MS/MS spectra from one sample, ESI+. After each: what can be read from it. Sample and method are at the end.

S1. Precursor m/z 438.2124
87.0443: 15 = C4H7O2+ | 88.0219: 10 | 89.0598: 100 = C4H9O2+ | 99.0807: 15 = C6H11O+ | 116.0531: 14 | 133.0860: 56 = C6H13O3+ | 177.1127: 15 = C8H17O4+ | 339.1590: 16 = C21H23O4+ (loss of CH9NO4)
357.1701: 26 = C21H25O5+ (loss of CH7NO3) | 367.1531: 10 = C22H23O5+ (loss of H9NO3) | 375.1833: 20 | 385.1659: 33 = C22H25O6+ (loss of 2 H2O + NH3) | 403.1766: 52 = C22H27O7+ (loss of H2O + NH3) | 421.1911: 32
ID: C22H32NO8+; most likely C22H28O8 as [M+NH4]+. No structure assigned. (p = 0.74). Eluted at 6.0 min.

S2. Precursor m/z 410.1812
255.1378: 30 = C17H19O2+ | 301.1440: 34 = C18H21O4+ | 311.1643: 35 | 329.1382: 53 = C19H21O5+ (loss of CH7NO3) | 329.1750: 57 | 347.1490: 50 = C19H23O6+ (loss of CH5NO2) | 347.1861: 28 | 357.1328: 33 = C20H21O6+ (loss of 2 H2O + NH3)
357.1702: 52 | 375.1435: 91 = C20H23O7+ (loss of H2O + NH3) | 375.1815: 61 | 393.1497: 100 | 393.1930: 45 | 410.1793: 27 = C20H28NO8+ precursor
ID: C20H28NO8+; most likely C20H24O8 as [M+NH4]+. No structure assigned. (p = 0.94). Eluted at 6.0 min.

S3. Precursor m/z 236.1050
95.0856: 8 = C7H11+ | 99.0442: 13 = C5H7O2+ | 119.0856: 28 = C9H11+ | 123.0805: 44 = C8H11O+ | 147.0805: 21 | 155.1070: 7 = C9H15O2+ (loss of CH4ClNO) | 159.0655: 18 | 165.0912: 67
183.1018: 100 | 190.1223: 13 | 191.1307: 7 | 201.0679: 28 = C10H14ClO2+ (loss of H2O + NH3) | 218.1541: 6 | 219.0787: 27 = C10H16ClO3+ (loss of NH3)
ID: Ion formula C10H19ClNO3+; adduct and structure open. (p = 0.97). Eluted at 6.1 min.

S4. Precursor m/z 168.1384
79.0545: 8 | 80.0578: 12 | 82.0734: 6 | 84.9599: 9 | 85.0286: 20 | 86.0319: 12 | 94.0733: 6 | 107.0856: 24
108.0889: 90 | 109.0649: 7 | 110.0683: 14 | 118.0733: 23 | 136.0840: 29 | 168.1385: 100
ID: Tentative composition C10H18NO+. Some main peaks are unassigned, so the spectrum may be mixed. Eluted at 6.3 min.

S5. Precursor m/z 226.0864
105.0334: 2 | 108.0885: 2 | 123.0805: 4 | 124.0839: 7 | 133.0285: 100 = C8H5O2+ (loss of C6H7N) | 138.0998: 2 | 148.1205: 3 | 150.0997: 2
161.9696: 1 | 162.0074: 1 | 167.1067: 2 | 168.1105: 4 | 208.0760: 12 = C14H10NO+ (loss of H2O) | 226.0865: 18 = C14H12NO2+ precursor
ID: Tentative composition C14H12NO2+. The call may need more than this one scan. (p = 0.74). Eluted at 6.4 min.

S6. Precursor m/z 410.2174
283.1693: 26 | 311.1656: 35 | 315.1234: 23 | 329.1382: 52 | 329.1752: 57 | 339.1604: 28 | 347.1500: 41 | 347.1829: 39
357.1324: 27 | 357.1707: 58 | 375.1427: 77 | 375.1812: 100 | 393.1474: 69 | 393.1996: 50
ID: Losses from the precursor: H2O + NH3 to 375.1812. Eluted at 6.5 min.

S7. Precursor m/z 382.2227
96.0807: 38 | 115.0758: 39 = C6H11O2+ | 283.1693: 28 = C19H23O2+ (loss of CH9NO4) | 287.1640: 27 = C18H23O3+ (loss of C2H9NO3) | 301.1432: 57 = C18H21O4+ (loss of C2H11NO2) | 301.1800: 32 = C19H25O3+ (loss of CH7NO3) | 319.1540: 58 = C18H23O5+ (loss of C2H9NO) | 319.1906: 25 = C19H27O4+ (loss of CH5NO2)
329.1381: 37 | 329.1750: 44 = C20H25O4+ (loss of 2 H2O + NH3) | 347.1486: 89 | 347.1861: 96 = C20H27O5+ (loss of H2O + NH3) | 365.1595: 100 | 365.1977: 39
ID: Ion formula C20H32NO6+; adduct and structure open. (p = 1.00). Eluted at 6.7 min.

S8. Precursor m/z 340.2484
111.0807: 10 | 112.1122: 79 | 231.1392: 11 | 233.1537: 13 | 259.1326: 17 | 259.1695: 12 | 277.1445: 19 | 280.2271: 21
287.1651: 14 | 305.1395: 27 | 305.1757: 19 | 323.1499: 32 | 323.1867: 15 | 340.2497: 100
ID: Tentative composition C19H34NO4+. Eluted at 6.7 min.

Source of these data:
Source given for the study: environmental samples
MS platform: Q Exactive
This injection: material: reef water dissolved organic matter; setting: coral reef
Project: Moorea2021 Diel PearlJam Recharge
Keywords: Coral reefs, DOM
